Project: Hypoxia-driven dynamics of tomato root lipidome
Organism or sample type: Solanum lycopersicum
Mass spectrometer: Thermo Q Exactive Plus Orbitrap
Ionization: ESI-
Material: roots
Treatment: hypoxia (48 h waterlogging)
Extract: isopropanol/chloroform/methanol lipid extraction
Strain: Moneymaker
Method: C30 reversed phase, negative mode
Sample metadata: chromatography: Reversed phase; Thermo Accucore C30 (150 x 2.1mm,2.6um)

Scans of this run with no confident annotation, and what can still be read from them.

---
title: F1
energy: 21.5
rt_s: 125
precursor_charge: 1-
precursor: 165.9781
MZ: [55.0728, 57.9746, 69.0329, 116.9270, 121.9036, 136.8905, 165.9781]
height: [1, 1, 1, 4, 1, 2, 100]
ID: Likely inorganic or metal-containing ion. Estimated probability 0.80.

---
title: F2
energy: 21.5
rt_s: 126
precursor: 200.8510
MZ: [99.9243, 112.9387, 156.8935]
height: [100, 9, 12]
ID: Likely inorganic or metal-containing ion. This scan alone may not settle the call. Estimated probability 0.78. The spectrum may be mixed.

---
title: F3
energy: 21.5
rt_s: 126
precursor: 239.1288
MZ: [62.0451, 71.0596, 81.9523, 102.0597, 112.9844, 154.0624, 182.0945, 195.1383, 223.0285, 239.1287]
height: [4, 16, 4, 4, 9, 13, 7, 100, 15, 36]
ion: [null, null, null, null, null, null, null, "C12H19O2- (CO2 lost)", null, "precursor"]
ID: Likely formula C13H20O4 ([M-H]-, ion C13H19O4-). This scan alone may not settle the call. Estimated probability 0.92.
Ranked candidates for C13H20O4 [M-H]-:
CC(C)CC(=O)C1=C(O)C(CC(C)C)OC1=O: 0.06
CC(C)(C)C(=O)C1(O)OC(=O)C=C1C(C)(C)C (in silico): 0.06
other: 0.88

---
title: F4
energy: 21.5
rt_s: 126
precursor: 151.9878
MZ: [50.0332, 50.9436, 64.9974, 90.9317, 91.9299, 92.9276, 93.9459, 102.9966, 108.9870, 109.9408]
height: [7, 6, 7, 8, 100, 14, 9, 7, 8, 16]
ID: Likely inorganic or metal-containing ion. Estimated probability 0.80.

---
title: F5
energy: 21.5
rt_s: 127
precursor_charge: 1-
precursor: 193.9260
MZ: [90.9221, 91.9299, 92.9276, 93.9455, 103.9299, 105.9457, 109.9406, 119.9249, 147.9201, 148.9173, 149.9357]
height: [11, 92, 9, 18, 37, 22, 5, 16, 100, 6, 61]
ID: Likely inorganic or metal-containing ion. Estimated probability 0.80.

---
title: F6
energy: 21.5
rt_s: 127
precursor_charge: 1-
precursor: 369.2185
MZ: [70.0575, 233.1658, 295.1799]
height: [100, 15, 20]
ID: Tentative composition C22H29N2O3-. This scan alone may not settle the call.

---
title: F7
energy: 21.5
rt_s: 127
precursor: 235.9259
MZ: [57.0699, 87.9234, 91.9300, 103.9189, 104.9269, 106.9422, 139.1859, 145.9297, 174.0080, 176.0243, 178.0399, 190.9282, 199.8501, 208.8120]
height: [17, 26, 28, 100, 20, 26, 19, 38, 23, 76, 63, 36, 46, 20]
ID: Likely inorganic or metal-containing ion. Estimated probability 0.80.

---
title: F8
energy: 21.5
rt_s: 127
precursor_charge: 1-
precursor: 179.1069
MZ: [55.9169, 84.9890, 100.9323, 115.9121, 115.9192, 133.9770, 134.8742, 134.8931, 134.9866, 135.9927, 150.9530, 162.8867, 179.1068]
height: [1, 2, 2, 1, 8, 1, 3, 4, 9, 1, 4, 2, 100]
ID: Likely inorganic or metal-containing ion. Estimated probability 0.80.

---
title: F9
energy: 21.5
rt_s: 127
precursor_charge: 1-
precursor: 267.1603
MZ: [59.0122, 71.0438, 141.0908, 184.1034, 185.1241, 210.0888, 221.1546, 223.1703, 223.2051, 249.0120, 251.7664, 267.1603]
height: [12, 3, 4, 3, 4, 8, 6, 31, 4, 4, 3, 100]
ion: [null, null, null, null, null, "C11H14O4-•", "C14H21O2- (CH2O2 lost)", "C14H23O2- (CO2 lost)", null, null, null, "precursor"]
ID: Composition C15H23O4-; not identified further. This scan alone may not settle the call. Estimated probability 0.92.

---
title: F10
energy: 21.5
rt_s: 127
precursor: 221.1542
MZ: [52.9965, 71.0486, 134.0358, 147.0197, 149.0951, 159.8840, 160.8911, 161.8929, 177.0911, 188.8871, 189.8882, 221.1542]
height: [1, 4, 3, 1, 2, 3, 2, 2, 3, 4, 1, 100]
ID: Likely inorganic or metal-containing ion. This scan alone may not settle the call. Estimated probability 0.78.

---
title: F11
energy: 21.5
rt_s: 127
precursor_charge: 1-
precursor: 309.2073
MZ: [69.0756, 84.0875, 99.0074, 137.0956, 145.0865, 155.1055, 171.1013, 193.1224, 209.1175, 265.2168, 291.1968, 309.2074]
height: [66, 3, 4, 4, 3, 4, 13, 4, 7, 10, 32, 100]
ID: Likely formula C18H30O4 ([M-H]-, ion C18H29O4-).

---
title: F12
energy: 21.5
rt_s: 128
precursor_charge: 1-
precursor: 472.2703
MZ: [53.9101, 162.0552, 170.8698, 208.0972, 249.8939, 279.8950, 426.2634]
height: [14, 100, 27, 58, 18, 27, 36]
ion: [null, "C9H8NO2-", null, "C11H14NO3-", null, null, null]
ID: Tentative composition C27H38NO6-. Estimated probability 0.82.

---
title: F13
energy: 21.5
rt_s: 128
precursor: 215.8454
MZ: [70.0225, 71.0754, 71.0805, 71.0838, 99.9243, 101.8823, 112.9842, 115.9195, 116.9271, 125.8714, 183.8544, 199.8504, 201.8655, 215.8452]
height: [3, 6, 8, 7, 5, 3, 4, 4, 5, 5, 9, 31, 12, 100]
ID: Likely inorganic or metal-containing ion. Estimated probability 0.80.

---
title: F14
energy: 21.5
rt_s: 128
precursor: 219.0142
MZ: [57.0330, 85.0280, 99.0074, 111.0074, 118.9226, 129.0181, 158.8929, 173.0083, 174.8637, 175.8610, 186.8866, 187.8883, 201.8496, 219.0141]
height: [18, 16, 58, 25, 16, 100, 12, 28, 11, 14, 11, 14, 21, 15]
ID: Tentative composition C7H7O8-.

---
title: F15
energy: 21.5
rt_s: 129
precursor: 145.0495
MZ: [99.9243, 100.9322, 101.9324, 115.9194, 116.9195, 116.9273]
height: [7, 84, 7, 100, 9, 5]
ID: Likely inorganic or metal-containing ion. Estimated probability 0.80. The spectrum may be mixed.

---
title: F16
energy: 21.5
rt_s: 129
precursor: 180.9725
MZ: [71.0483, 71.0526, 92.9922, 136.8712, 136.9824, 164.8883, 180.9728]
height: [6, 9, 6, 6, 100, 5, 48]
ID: Likely inorganic or metal-containing ion. Estimated probability 0.80.

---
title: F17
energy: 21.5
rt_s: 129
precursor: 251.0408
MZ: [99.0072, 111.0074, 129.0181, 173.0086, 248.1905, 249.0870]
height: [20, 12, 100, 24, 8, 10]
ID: Composition C8H11O9-; not identified further.

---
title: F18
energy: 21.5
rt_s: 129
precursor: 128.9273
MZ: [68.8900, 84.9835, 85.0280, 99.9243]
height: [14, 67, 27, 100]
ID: Likely inorganic or metal-containing ion. This scan alone may not settle the call. Estimated probability 0.78. The spectrum may be mixed.

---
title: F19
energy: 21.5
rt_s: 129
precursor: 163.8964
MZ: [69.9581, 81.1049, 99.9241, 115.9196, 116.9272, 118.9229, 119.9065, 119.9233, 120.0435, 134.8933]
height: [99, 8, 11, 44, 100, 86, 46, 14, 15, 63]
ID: Likely inorganic or metal-containing ion. Estimated probability 0.80.

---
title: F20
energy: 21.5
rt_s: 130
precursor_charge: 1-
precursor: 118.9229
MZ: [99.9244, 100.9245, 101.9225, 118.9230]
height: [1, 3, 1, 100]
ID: Likely inorganic or metal-containing ion. Estimated probability 0.80.

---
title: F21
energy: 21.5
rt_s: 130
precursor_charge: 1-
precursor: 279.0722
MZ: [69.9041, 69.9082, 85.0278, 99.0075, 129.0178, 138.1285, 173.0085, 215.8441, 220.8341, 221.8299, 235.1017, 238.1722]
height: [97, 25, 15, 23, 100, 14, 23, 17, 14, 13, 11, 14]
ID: Composition C10H15O9-; not identified further. Much of the strong signal is not assigned to this ion.

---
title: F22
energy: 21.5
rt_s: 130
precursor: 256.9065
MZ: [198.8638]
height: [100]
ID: Likely inorganic or metal-containing ion. This scan alone may not settle the call. Estimated probability 0.78.

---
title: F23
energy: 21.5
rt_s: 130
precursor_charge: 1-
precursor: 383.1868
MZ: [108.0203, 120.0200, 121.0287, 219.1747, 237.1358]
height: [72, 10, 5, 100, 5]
ion: [null, null, "C7H5O2-", "C15H23O-", null]
ID: Tentative composition C23H27O5-. Estimated probability 0.78.

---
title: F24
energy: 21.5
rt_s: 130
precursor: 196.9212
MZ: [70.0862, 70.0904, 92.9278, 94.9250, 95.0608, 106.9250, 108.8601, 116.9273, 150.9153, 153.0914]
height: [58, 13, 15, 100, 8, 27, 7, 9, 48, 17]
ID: Likely inorganic or metal-containing ion. Estimated probability 0.80.

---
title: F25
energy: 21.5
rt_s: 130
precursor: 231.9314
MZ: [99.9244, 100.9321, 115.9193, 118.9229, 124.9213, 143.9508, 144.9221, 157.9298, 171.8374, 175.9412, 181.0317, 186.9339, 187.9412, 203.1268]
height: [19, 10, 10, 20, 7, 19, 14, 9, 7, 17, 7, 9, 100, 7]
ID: Likely inorganic or metal-containing ion. Estimated probability 0.80.

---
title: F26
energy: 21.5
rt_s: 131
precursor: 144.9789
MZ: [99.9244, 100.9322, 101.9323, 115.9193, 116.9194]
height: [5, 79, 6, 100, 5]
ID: Likely inorganic or metal-containing ion. Estimated probability 0.80. The spectrum may be mixed.

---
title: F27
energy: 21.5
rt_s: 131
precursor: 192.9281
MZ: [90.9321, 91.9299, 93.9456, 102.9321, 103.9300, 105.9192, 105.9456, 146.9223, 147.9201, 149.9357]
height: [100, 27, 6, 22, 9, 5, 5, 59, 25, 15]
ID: Likely inorganic or metal-containing ion. Estimated probability 0.80.

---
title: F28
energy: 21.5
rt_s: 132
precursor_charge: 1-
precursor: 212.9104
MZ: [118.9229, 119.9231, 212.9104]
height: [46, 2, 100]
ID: Likely inorganic or metal-containing ion. Estimated probability 0.80.

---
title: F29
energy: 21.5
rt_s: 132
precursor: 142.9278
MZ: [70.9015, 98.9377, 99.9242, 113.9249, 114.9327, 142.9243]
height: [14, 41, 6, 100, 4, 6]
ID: Likely inorganic or metal-containing ion. Estimated probability 0.80.
